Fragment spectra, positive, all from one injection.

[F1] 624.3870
624.3868 71 <C30H59NO10P+ (precursor)> | 622.3758 52 | 481.3519 81 <C28H49O6+ (loss of C2H10NO4P)> | 463.3392 45 <C28H47O5+ (loss of C2H12NO5P)> | 341.3041 108 <C21H41O3+>
185.0764 84 | 184.0728 999 | 124.9989 309 | 98.9831 53 <H4O4P+> | 86.0960 342 <C5H12N+>
81.0327 47 <C5H5O+>
Interpretation: Tentatively the lipid PC 22:1;O2 (C30H58NO10P, [M+H]+). (p = 0.91). Observed at 3.3 min.

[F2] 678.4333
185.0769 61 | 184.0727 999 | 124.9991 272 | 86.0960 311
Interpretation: Small ions: 86.0960 C5H12N+. Formula candidates: C39H61NNaO7+, score 0.10. Observed at 3.4 min.

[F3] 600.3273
185.0745 90 | 184.0724 999 | 124.9990 249 | 104.1060 149 <C5H14NO+> | 86.0946 310 <C5H12N+>
84.0794 61 <C5H10N+>
Interpretation: Composition C30H51NO9P+; not identified further. Likely class: Glycerophospholipids. This scan alone may not settle the call. (p = 0.92). Observed at 2.8 min.

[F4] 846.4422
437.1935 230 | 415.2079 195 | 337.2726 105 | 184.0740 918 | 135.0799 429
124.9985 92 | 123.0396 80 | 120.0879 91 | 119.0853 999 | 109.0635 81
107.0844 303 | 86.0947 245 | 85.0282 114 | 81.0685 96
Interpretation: Small ions: 119.0853 C9H11+, 86.0947 C5H12N+, 85.0282 C4H5O2+. Observed at 2.8 min.

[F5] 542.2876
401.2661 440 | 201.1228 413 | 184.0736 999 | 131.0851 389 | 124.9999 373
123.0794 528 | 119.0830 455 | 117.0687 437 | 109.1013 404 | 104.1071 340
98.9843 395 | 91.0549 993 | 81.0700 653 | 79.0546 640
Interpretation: Losses from the precursor: C2H8NO4P to 401.2661. Small ions: 131.0851 C10H11+, 109.1013 C8H13+, 104.1071 C5H14NO+, 81.0700 C6H9+, 79.0546 C6H7+. Often a marker: 104.1071 (choline); isomers are possible. Observed at 2.7 min.

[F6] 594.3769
594.3741 70 <C29H57NO9P+ (precursor)> | 185.0767 71 | 184.0729 999 | 124.9990 354 | 86.0959 356 <C5H12N+>
Interpretation: Probably PC 21:1;O, C29H57NO9P, as [M]+. (p = 0.84). Observed at 3.1 min.

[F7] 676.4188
676.4180 45 <C34H63NO10P+ (precursor)> | 185.0758 52 | 184.0730 999 | 124.9992 240 | 86.0958 292 <C5H12N+>
Interpretation: Probably PC 26:3;O2, C34H62NO10P, as [M+H]+. (p = 0.85). Observed at 3.2 min.

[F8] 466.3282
466.3337 476 | 463.3065 103 | 448.3143 80 <C23H47NO5P+ (loss of H2O)> | 312.3262 314 <C20H42NO+ (loss of C3H7O5P)> | 295.3180 182
294.3157 999 <C20H40N+ (loss of C3H9O6P)> | 184.0739 181 | 155.0092 112 <C3H8O5P+> | 137.0450 71 | 124.9991 92
98.9837 312 <H4O4P+> | 89.0586 125 | 85.0290 417 <C4H5O2+> | 84.0800 138 <C5H10N+>
Interpretation: Probably LPE O-18:1, C23H48NO6P, as [M+H]+. (p = 0.82). Observed at 3.4 min.

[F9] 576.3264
256.0944 63 | 185.0736 118 | 184.0728 999 | 136.0619 56 | 133.0989 62 <C10H13+>
124.9991 374 | 123.0772 115 | 117.0705 75 <C9H9+> | 104.1060 296 <C5H14NO+> | 93.0711 107 <C7H9+>
91.0536 111 <C7H7+> | 86.0958 578 <C5H12N+> | 81.0692 59 <C6H9+> | 79.0518 55
Interpretation: Tentatively the lipid PC 20:3;O (C28H50NO9P, [M+H]+). (p = 0.51). Observed at 2.7 min.

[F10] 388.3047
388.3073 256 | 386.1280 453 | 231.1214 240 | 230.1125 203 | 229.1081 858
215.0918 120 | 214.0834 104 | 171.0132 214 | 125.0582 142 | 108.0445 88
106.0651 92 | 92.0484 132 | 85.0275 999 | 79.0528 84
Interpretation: Best ion formula, uncertain: C21H42NO5+. This scan alone may not settle the call. Much of the strong signal is not assigned to this ion. Observed at 2.7 min.

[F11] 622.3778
481.3507 42 <C28H49O6+ (loss of C2H8NO4P)> | 185.0772 53 | 184.0729 999 | 124.9991 292 | 86.0960 315 <C5H12N+>
81.0325 51 <C5H5O+>
Interpretation: Likely formula C30H56NO10P ([M+H]+, ion C30H57NO10P+). Likely class: Glycerophospholipids. (p = 0.71). Observed at 3.3 min.

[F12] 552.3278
552.3309 44 <C26H51NO9P+ (precursor)> | 464.2402 50 <C21H39NO8P+ (loss of C5H12O)> | 185.0760 66 | 184.0731 999 | 124.9986 261
104.1066 162 <C5H14NO+> | 98.9838 51 <H4O4P+> | 86.0956 417 <C5H12N+>
Interpretation: Tentatively the lipid PC 18:1;O (C26H50NO9P, [M+H]+). (p = 0.73). Observed at 2.6 min.

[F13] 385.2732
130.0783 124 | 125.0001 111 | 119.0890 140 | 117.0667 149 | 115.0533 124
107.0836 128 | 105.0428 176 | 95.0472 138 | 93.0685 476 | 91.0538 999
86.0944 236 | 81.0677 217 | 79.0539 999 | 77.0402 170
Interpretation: Small ions: 86.0944 C5H12N+. Observed at 2.8 min.

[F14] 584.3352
566.3263 105 <C30H49NO7P+ (loss of H2O)> | 279.1580 45 <C16H23O4+> | 185.0751 57 | 184.0726 999 | 160.0862 44
124.9992 425 | 123.0781 83 <C8H11O+> | 104.1070 113 <C5H14NO+> | 95.0828 43 | 93.0715 47
91.0531 45 <C7H7+> | 86.0957 510 <C5H12N+> | 79.0531 75 <C6H7+>
Interpretation: Probably PC 22:5, C30H50NO8P, as [M+H]+. (p = 0.80). Observed at 2.7 min.

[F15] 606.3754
606.3770 69 <C30H57NO9P+ (precursor)> | 184.0728 999 | 124.9986 372 | 86.0954 427 <C5H12N+>
Interpretation: Tentatively the lipid PC 22:2;O (C30H56NO9P, [M+H]+). (p = 0.56). Observed at 3.2 min.

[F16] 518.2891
185.0746 81 | 184.0728 999 | 124.9985 431 | 123.0814 46 <C8H11O+> | 107.0856 44 <C8H11+>
105.0684 56 <C8H9+> | 98.9833 46 <H4O4P+> | 91.0539 49 <C7H7+> | 86.0956 462 <C5H12N+>
Interpretation: Best ion formula, uncertain: C25H45NO8P+. Another ion of the same compound would help confirm this. (p = 0.71). Observed at 2.7 min.

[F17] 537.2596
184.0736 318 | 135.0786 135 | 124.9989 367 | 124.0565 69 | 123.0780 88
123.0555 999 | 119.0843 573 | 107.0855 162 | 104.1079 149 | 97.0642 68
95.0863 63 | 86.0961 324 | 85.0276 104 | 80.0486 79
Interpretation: Small ions: 107.0855 C8H11+, 104.1079 C5H14NO+, 95.0863 C7H11+, 86.0961 C5H12N+. Observed at 2.8 min.

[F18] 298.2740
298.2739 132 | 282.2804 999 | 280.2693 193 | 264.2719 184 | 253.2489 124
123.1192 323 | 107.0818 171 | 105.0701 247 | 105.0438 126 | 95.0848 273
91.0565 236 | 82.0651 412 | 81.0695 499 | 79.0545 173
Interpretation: Composition C18H36NO2+; not identified further. Observed at 3.2 min.

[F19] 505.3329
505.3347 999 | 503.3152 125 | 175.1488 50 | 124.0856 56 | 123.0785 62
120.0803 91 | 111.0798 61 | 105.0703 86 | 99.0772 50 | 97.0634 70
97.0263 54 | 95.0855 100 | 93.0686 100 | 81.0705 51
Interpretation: Small ions: 120.0803 C8H10N+, 95.0855 C7H11+, 81.0705 C6H9+. Often a marker: 120.0803 (phenylalanine immonium); isomers are possible. Observed at 2.6 min.

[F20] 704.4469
704.4489 46 <C36H67NO10P+ (precursor)> | 185.0749 57 | 184.0726 999 | 124.9993 235 | 86.0956 253 <C5H12N+>
Interpretation: Tentatively the lipid PC 28:3;O2 (C36H66NO10P, [M+H]+). (p = 0.66). Observed at 3.4 min.

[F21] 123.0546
123.0551 999 <C6H7N2O+ (precursor)> | 106.0300 78 | 97.0481 57 | 96.0435 292 <C5H6NO+ (loss of HCN)> | 81.0711 73
81.0535 49 | 80.0487 893 <C5H6N+ (loss of HNCO)> | 79.0433 38 | 78.0329 200 <C5H4N+ (loss of CH3NO)>
Interpretation: Likely Nicotinamide, NC(=O)c1cccnc1 (C6H6N2O, [M+H]+). Likely class: Pyridines and derivatives. This scan alone may not settle the call. (p = 0.85). Observed at 2.6 min.
Structure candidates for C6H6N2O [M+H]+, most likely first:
  0.85 Nicotinamide, NC(=O)c1cccnc1
  0.15 other

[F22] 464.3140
464.3141 539 <C23H47NO6P+ (precursor)> | 391.2770 71 | 311.3163 87 | 310.3114 421 <C20H40NO+ (loss of C3H7O5P)> | 293.3027 158
292.3000 999 <C20H38N+ (loss of C3H9O6P)> | 155.0085 97 <C3H8O5P+> | 98.9829 167 <H4O4P+> | 96.0827 70 | 85.0857 68
85.0279 491 <C4H5O2+> | 84.0798 226 <C5H10N+> | 82.0660 100 <C5H8N+> | 81.0689 116 <C6H9+>
Interpretation: Tentatively the lipid LPE O-18:2 (C23H46NO6P, [M+H]+). (p = 0.69). Observed at 3.1 min.

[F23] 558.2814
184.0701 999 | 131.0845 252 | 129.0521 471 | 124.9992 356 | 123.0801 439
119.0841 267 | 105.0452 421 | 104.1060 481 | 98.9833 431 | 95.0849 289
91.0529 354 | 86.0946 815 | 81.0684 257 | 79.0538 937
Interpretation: Small ions: 104.1060 C5H14NO+, 86.0946 C5H12N+. Often a marker: 104.1060 (choline), 86.0946 (leucine or isoleucine immonium); isomers are possible. Observed at 2.8 min.

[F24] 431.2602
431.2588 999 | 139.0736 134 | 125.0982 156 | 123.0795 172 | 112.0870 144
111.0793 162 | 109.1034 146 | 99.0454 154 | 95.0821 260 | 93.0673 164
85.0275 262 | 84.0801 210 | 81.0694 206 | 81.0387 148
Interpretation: Small ions: 84.0801 C5H10N+. Often a marker: 84.0801 (lysine or pipecolate immonium); isomers are possible. Observed at 2.6 min.

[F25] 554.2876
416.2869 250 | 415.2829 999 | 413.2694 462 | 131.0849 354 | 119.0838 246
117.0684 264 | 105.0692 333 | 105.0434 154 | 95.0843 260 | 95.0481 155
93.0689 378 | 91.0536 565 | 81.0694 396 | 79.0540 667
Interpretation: Losses from the precursor: C2H8NO4P to 413.2694. Small ions: 79.0540 C6H7+. Observed at 3.0 min.

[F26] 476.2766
337.2754 435 | 335.2579 548 <C21H35O3+ (loss of C2H8NO4P)> | 184.0726 504 | 135.0810 257 <C9H11O+> | 121.0993 280 <C9H13+>
120.0865 259 | 119.0841 999 <C9H11+> | 107.0846 846 <C8H11+> | 105.0681 347 <C8H9+> | 93.0701 530 <C7H9+>
91.0542 266 <C7H7+> | 86.0954 326 <C5H12N+> | 81.0684 310 <C6H9+> | 79.0529 520 <C6H7+>
Interpretation: Best ion formula, uncertain: C23H43NO7P+. This scan alone may not settle the call. (p = 0.71). Observed at 2.8 min.

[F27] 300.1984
199.0944 171 | 163.1483 180 <C12H19+ (loss of C4H11NO2S)> | 159.1034 198 | 145.1018 234 <C11H13+ (loss of C5H17NO2S)> | 133.0996 174 <C10H13+ (loss of C6H17NO2S)>
119.0808 210 | 107.0834 222 <C8H11+ (loss of C8H19NO2S)> | 105.0459 364 | 95.0493 325 <C6H7O+> | 93.0691 999 <C7H9+>
85.0640 142 <C5H9O+> | 84.0785 139 | 81.0706 440 <C6H9+> | 79.0527 757 <C6H7+>
Interpretation: Best ion formula, uncertain: C16H30NO2S+. This scan alone may not settle the call. (p = 0.64). Observed at 2.7 min.

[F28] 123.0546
123.0549 999 <C6H7N2O+ (precursor)> | 105.0675 44 | 96.0476 102 | 95.0846 48 | 80.0507 850 <C5H6N+ (loss of HNCO)>
78.0323 54 <C5H4N+ (loss of CH3NO)>
Interpretation: Likely Nicotinamide, NC(=O)c1cccnc1 (C6H6N2O, [M+H]+). Likely class: Pyridines and derivatives. This scan alone may not settle the call. (p = 0.75). Observed at 3.2 min.
Structure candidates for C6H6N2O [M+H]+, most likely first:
  0.75 Nicotinamide, NC(=O)c1cccnc1
  0.05 Isonicotinamide, NC(=O)c1ccncc1
  0.20 other

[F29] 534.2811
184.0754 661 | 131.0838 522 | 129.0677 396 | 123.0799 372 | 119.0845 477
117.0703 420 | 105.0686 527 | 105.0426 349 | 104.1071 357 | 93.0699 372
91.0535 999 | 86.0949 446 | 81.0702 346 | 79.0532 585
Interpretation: Small ions: 104.1071 C5H14NO+, 93.0699 C7H9+, 86.0949 C5H12N+, 81.0702 C6H9+. Often a marker: 104.1071 (choline); isomers are possible. Observed at 2.7 min.

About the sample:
Sample origin: Mus musculus
Acquired on: maXis
Run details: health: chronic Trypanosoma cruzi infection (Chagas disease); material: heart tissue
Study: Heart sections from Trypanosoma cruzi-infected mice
